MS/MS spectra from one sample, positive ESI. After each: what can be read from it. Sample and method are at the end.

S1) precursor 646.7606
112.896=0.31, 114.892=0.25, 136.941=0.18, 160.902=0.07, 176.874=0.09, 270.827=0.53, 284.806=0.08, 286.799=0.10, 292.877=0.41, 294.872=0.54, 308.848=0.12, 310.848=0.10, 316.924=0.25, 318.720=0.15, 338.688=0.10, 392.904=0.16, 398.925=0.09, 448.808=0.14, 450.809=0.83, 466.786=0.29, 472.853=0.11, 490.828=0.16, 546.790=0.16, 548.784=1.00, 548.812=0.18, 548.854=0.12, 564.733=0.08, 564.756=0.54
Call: Likely inorganic or metal-containing ion. (p = 0.80). RT = 24 s

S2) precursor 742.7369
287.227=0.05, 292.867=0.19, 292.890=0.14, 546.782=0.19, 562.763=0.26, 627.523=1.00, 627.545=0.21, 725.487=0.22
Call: Ion formula probably C50H96NO2+. RT = 27 s

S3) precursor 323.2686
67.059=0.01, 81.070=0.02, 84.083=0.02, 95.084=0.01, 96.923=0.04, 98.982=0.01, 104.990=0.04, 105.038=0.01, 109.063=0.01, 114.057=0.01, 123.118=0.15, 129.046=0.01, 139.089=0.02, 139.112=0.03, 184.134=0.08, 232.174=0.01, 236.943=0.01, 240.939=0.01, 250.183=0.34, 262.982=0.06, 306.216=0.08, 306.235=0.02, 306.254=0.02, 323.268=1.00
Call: Ion formula probably C19H35N2O2+. A better scan would help confirm this. RT = 31 s

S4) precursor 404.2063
57.036=0.02, 61.032=0.01, 69.036=0.10, 77.041=0.03, 79.055=0.02, 81.035=0.02, 83.051=0.04, 85.030=0.04, 87.046=0.01, 91.056=0.03, 93.072=0.12, 99.045=0.01, 103.055=0.01, 105.071=1.00, 111.045=0.05 = C6H7O2+, 119.050=0.05 = C8H7O+, 121.066=0.80 = C8H9O+, 127.040=0.01, 129.056=0.13 = C6H9O3+, 147.066=0.16 = C6H11O4+, 263.091=0.03, 265.105=0.02, 267.123=0.38 = C14H19O5+ (loss of C8H11NO), 281.102=0.09 = C14H17O6+ (loss of C8H13N), 369.169=0.07 = C22H25O5+ (loss of H2O + NH3), 385.945=0.02, 387.180=0.99 = C22H27O6+ (loss of NH3), 404.206=0.28 = C22H30NO6+ (precursor)
Call: Ion C22H30NO6+, likely [M+NH4]+ of C22H26O6; structure open. (p = 0.99). RT = 31 s.
Structure candidates for C22H26O6 [M+NH4]+, most likely first: Cc1ccc(C2OC3COC(c4ccc(C)cc4)OC3C(C(O)CO)O2)cc1 0.47 | Cc1cccc(C2OC3COC(c4cccc(C)c4)OC3C(C(O)CO)O2)c1 0.06 | Cc1ccccc1C1OC2COC(c3ccccc3C)OC2C(C(O)CO)O1 0.05 | Cc1ccc(C2OCC(C3OC(c4ccc(C)cc4)OC3C(O)CO)O2)cc1 0.04 | not listed 0.38

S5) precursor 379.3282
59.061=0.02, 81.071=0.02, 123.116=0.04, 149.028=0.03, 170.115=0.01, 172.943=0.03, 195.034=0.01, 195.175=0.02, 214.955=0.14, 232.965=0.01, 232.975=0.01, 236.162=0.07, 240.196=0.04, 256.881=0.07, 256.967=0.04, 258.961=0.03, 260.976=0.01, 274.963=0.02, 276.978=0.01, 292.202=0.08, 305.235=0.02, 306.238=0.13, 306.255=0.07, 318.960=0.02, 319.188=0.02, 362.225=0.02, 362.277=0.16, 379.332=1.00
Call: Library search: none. Formula: undetermined. Small ions: 81.071 C6H9+, 59.061 C2H7N2+. RT = 56 s

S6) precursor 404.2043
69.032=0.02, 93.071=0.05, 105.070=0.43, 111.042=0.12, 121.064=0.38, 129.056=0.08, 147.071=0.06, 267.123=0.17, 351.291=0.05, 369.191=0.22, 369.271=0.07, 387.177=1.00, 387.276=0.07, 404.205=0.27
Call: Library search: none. Ranked ion formulas (unconfirmed): C20H31NNaO6+ 0.16. Small ions: 105.070 C8H9+. RT = 56 s

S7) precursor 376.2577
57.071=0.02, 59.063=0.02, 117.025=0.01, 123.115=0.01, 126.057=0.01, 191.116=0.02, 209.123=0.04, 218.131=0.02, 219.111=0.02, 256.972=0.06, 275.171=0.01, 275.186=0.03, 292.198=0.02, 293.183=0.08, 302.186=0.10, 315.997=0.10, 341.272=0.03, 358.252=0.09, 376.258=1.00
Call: [M+H]+ of C21H33N3O3; best candidate, uncertain: CC(C)(C)C(=O)Nc1cc(NC(=O)C(C)(C)C)cc(NC(=O)C(C)(C)C)c1. RT = 64 s

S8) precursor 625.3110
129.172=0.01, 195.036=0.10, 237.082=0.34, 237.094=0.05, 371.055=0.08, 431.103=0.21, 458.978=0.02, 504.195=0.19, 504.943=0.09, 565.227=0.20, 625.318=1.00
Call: Composition C34H50KO8+; not identified further. Another ion of the same compound would help confirm this. RT = 70 s

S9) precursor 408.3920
59.061=0.01, 72.081=0.01 = C4H10N+, 81.074=0.01, 109.101=0.01, 112.114=0.01, 133.098=0.01, 149.023=0.04, 167.001=0.01, 187.150=0.01, 195.040=0.01, 195.122=0.02, 223.061=0.01, 282.279=0.01, 283.046=0.02, 301.214=0.02, 320.296=0.22 = C21H38NO+ (loss of C4H12N2), 334.309=0.04 = C22H40NO+ (loss of C3H10N2), 337.320=0.04 = C21H41N2O+ (loss of C4H9N), 350.227=0.01, 351.345=0.01, 390.126=0.01, 390.298=0.01, 390.409=0.01, 391.286=0.03, 391.333=0.01, 391.368=0.22 = C25H47N2O+ (loss of NH3), 408.393=1.00 = C25H50N3O+ (precursor)
Call: Probably FA 18:2 amide of spermidine, C25H49N3O, as [M+H]+. (p = 0.84). RT = 138 s

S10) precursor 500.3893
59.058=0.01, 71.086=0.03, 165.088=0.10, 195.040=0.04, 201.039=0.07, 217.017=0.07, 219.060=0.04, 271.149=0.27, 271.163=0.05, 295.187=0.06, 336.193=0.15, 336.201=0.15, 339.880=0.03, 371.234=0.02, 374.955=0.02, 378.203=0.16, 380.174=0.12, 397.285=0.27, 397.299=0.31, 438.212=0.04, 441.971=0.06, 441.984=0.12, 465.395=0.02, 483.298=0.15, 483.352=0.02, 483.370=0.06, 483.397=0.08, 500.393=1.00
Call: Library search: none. Formula: undetermined. Mass differences fit NH3 to 483.370. Small ions: 71.086 C5H11+. RT = 141 s

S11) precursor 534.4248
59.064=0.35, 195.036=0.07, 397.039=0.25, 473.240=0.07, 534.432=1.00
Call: Ion formula probably C29H61NO5P+. RT = 146 s

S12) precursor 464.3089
171.140=0.06, 173.021=0.04 = C3H10O6P+, 225.041=0.07, 292.299=0.48 = C20H38N+ (loss of C3H9O6P), 310.313=0.12 = C20H40NO+ (loss of C3H7O5P), 310.322=0.11, 343.020=0.11, 404.218=0.12, 446.303=0.13 = C23H45NO5P+ (loss of H2O), 464.312=1.00 = C23H47NO6P+ (precursor)
Call: Probably LPE O-18:2, C23H46NO6P, as [M+H]+. (p = 0.89). RT = 156 s

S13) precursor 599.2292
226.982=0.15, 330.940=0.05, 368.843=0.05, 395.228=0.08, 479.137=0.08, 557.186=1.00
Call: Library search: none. Ranked ion formulas (unconfirmed): C28H39O14+ 0.38; C23H39N2O16+ 0.08. Mass differences fit C3H6 to 557.186. RT = 156 s

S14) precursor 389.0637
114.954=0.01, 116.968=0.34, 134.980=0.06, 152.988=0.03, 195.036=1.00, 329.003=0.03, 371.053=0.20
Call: Possibly a dimer of the ion at 195.036. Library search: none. Formula: undetermined. RT = 202 s

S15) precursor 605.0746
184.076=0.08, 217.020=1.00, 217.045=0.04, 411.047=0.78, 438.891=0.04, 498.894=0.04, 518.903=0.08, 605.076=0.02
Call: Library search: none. Ranked ion formulas (unconfirmed): C18H27N2O17P2+ 0.12. RT = 204 s

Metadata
Organism listed for the study: Mus musculus
Health: control
Material: Sciatic Nerve
Method: positive ion mode
Genotype: db/m control
Study: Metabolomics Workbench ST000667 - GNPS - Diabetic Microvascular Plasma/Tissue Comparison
